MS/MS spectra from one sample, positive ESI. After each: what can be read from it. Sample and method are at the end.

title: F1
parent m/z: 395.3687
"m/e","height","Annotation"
"81.0703","0.25","C6H9+"
"95.0861","0.30","C7H11+"
"107.0855","0.28","C8H11+"
"109.1003","0.23","C8H13+"
"131.0856","0.44","C10H11+"
"133.1007","0.66","C10H13+"
"145.1010","0.99","C11H13+"
"147.1159","0.56","C11H15+"
"157.1015","0.38","C12H13+"
"159.1168","1.00","C12H15+"
"173.1319","0.36","C13H17+"
"199.1461","0.29","C15H19+"
"213.1668","0.22",""
"395.3694","0.91","precursor"
Call: Ion C29H47+, likely [M+H-2H2O]+ of C29H50O2; structure open. Class: Steroids and steroid derivatives. tR 7.8 min.

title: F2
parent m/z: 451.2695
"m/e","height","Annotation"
"89.0611","0.05",""
"133.0883","0.07",""
"155.1090","0.04",""
"159.1194","0.04",""
"163.1104","0.04","C11H15O+"
"205.1602","0.11","C14H21O+"
"229.1614","0.06",""
"233.1539","0.11","C15H21O2+"
"239.1484","0.04","C10H23O6+"
"395.2064","0.09","C21H31O7+"
"435.3223","0.06",""
"448.3026","0.05",""
"449.2838","0.07",""
"451.2691","1.00","precursor"
Call: Tentatively Laserpitin, CC=C(C)C(=O)OC1CC(C)(O)C(=O)C(OC(=O)C(C)=CC)C2(C)CCC(O)(C(C)C)C12 (C25H38O7, [M+H]+). tR 7.8 min.
Possible structures for C25H38O7 [M+H]+ (probability): Laserpitin, CC=C(C)C(=O)OC1CC(C)(O)C(=O)C(OC(=O)C(C)=CC)C2(C)CCC(O)(C(C)C)C12, p=0.56; other, p=0.44

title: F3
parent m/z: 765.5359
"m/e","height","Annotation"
"337.1037","0.06",""
"411.3640","0.03","C29H47O+"
"449.3040","0.39",""
"450.3084","0.22",""
"451.2741","0.04","C20H45NaO7P+"
"762.4996","0.03",""
"763.5076","0.03",""
"765.5363","1.00","precursor"
Call: Best ion formula, uncertain: C42H79NaO8P+. This ion alone may not settle the call. tR 8.0 min.

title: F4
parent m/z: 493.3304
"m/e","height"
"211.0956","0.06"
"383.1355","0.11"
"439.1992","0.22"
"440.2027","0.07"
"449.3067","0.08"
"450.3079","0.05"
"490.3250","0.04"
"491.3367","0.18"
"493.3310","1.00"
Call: Best ion formula, uncertain: C30H46NaO4+. This ion alone may not settle the call. tR 8.0 min.

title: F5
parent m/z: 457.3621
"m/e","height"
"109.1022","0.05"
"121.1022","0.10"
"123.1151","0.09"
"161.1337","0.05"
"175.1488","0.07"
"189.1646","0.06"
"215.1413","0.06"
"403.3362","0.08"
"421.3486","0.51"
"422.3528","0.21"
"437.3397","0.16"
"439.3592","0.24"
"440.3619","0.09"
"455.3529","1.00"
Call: Fragments with one fitting formula: 121.1022 C9H13+, 109.1022 C8H13+. No formula scored well. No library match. tR 8.0 min.

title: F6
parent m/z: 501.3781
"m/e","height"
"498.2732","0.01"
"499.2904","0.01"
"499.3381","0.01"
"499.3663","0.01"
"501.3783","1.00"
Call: Best ion formula, uncertain: C26H54NaO7+. This ion alone may not settle the call. tR 8.0 min.

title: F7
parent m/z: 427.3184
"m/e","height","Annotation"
"133.0986","0.05",""
"135.1128","0.05",""
"157.1015","0.06","C12H13+"
"173.1340","0.05",""
"243.1756","0.07","C17H23O+"
"340.2727","0.18",""
"341.2771","0.05",""
"381.3140","0.35","C27H41O+"
"382.3193","0.10",""
"409.3145","0.06",""
"425.3270","0.05",""
"427.3140","1.00","precursor"
Call: The ion is C28H43O3+. This scan alone may not settle the call. tR 8.1 min.

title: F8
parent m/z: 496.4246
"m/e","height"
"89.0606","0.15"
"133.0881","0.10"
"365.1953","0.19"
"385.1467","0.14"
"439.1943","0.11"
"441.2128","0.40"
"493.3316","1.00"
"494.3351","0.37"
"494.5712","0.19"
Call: Best ion formula, uncertain: C26H58NO7+. This scan alone may not settle the call. Some main peaks are unassigned, so the spectrum may be mixed. tR 8.1 min.

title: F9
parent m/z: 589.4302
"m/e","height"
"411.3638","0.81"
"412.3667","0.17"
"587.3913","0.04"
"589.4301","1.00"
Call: Best ion formula, uncertain: C30H62NaO9+. This ion alone may not settle the call. tR 8.1 min.

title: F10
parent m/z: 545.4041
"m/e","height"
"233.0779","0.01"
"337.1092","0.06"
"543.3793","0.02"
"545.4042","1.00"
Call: Best ion formula, uncertain: C28H58NaO8+. This ion alone may not settle the call. tR 8.1 min.

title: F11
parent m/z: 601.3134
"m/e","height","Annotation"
"177.0291","0.03",""
"179.0686","0.12",""
"259.0341","0.15",""
"315.0980","0.39",""
"316.1007","0.07",""
"443.1809","0.04","C19H33NaO8P+"
"471.1759","0.11","C20H33NaO9P+"
"499.2462","0.11",""
"501.2573","0.04",""
"527.2406","0.17","C24H41NaO9P+"
"528.2422","0.04",""
"545.2506","0.18","C24H43NaO10P+"
"546.2541","0.05",""
"601.3132","1.00","precursor"
Call: Ion C28H51NaO10P+, likely [M+Na]+ of C28H51O10P; structure open. This scan alone may not settle the call. tR 8.2 min.

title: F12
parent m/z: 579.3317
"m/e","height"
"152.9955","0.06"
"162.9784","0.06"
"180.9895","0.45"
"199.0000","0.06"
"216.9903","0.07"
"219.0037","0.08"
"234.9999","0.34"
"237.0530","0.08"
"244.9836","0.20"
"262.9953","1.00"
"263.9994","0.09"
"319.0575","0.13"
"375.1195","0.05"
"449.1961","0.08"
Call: Best ion formula, uncertain: C28H52O10P+. This scan alone may not settle the call. tR 8.2 min.

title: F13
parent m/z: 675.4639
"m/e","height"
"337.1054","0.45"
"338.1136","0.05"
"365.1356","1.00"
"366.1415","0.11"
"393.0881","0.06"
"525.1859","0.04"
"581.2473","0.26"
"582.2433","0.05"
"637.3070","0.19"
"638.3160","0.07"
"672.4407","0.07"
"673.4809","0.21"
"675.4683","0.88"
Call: The ion is C34H68NaO11+. This ion alone may not settle the call. tR 8.3 min.

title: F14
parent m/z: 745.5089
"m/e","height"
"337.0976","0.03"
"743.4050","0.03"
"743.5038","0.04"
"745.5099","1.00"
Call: The ion is C38H74NaO12+. This ion alone may not settle the call. tR 8.4 min.

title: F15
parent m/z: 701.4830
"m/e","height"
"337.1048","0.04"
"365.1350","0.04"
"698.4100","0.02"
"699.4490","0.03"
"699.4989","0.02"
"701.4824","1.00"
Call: Best ion formula, uncertain: C36H70NaO11+. This scan alone may not settle the call. tR 8.4 min.

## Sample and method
Organism or sample type: Homo sapiens
Instrument: maXis
Preparation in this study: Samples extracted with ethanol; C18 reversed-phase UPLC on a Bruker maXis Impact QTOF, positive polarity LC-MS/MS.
Sample metadata: material: skin swab; clinical group: healthy late preterm infant; method: C18 RP-UPLC maXis Impact positive mode
